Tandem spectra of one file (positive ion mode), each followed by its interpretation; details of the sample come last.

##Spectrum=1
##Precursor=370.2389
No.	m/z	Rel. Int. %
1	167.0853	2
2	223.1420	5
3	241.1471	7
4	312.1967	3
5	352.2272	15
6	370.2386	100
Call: Best ion formula, uncertain: C23H32NO3+. It comes off at 282 s.

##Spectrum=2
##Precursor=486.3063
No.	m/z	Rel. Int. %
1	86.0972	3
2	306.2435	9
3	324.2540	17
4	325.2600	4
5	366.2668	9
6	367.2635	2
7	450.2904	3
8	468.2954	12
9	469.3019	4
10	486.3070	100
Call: Precursor loses H2O to 468.2954, C6H10O5 to 324.2540, C6H12O6 to 306.2435. Small ions: 86.0972 C5H12N+. No formula scored well. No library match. It comes off at 243 s.

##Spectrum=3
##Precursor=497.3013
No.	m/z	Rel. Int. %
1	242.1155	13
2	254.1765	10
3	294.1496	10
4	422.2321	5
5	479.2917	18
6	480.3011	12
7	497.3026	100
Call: Precursor loses H2O to 479.2917. Fragment formulas: 479.2917 C29H39N2O4+, 422.2321 C26H32NO4+, 294.1496 C19H20NO2+, 254.1765 C14H24NO3+. Best ion formula, uncertain: C29H41N2O5+. It comes off at 286 s.

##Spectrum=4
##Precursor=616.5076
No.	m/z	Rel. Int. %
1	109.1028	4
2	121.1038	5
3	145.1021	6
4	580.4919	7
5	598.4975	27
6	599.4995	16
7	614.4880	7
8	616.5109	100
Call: Precursor loses H2O to 598.4975. Small ions: 145.1021 C11H13+. No formula scored well. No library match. It comes off at 773 s.

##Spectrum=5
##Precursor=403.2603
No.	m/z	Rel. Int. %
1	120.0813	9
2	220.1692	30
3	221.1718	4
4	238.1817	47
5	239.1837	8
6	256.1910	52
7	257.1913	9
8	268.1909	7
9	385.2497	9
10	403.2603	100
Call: Precursor loses H2O to 385.2497. Best ion formula, uncertain: C23H35N2O4+. It comes off at 241 s.

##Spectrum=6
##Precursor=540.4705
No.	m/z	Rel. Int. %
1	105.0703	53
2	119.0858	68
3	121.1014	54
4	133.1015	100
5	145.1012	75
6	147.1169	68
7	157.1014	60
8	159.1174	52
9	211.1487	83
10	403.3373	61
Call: Small ions: 147.1169 C11H15+, 145.1012 C11H13+, 133.1015 C10H13+. No formula scored well. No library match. It comes off at 772 s.

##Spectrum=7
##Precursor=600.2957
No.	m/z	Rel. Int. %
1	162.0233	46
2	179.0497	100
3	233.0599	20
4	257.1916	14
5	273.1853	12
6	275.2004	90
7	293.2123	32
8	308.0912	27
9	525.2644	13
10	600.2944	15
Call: Precursor loses C2H5NO2 to 525.2644. Peaks explained: 293.2123 C18H29O3+, 257.1916 C18H25O+, 162.0233 C5H8NO3S+. C28H46N3O9S+; most likely C28H45N3O9S as [M+H]+. No structure assigned. Likely class: Carboxylic acids and derivatives. It comes off at 304 s.

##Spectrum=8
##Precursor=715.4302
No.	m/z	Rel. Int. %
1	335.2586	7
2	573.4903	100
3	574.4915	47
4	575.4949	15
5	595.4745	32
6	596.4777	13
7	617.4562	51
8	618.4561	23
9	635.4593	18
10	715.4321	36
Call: Precursor loses H3PO4 to 617.4562. Fragments: 617.4562 C39H62NaO4+, 595.4745 C37H64NaO4+, 573.4903 C37H65O4+. Likely the lipid PA 36:6 (C39H65O8P, [M+Na]+). It comes off at 655 s.

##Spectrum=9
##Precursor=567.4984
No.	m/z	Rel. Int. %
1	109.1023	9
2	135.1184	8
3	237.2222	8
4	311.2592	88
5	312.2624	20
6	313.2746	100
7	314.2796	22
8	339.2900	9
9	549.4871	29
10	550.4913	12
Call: Precursor loses H2O to 549.4871. Best ion formula, uncertain: C35H67O5+. It comes off at 630 s.

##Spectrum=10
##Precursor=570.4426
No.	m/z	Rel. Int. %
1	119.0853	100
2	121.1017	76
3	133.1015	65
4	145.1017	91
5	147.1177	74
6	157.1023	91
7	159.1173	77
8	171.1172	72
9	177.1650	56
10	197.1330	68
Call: Small ions: 157.1023 C12H13+, 145.1017 C11H13+, 119.0853 C9H11+. No formula scored well. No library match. It comes off at 643 s.

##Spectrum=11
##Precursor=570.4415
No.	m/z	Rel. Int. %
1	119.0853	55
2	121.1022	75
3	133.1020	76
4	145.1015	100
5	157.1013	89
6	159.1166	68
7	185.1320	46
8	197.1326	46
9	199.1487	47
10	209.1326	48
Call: Small ions: 157.1013 C12H13+, 145.1015 C11H13+, 133.1020 C10H13+. No formula scored well. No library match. It comes off at 607 s.

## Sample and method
Source given for the study: food metagenome
Instrument: maXis
Material: food and beverage
Method: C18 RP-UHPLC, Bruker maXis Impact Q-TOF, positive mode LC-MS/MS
Extract: ethanol
Study: Global Foodomics dataset 3500
Tags: food
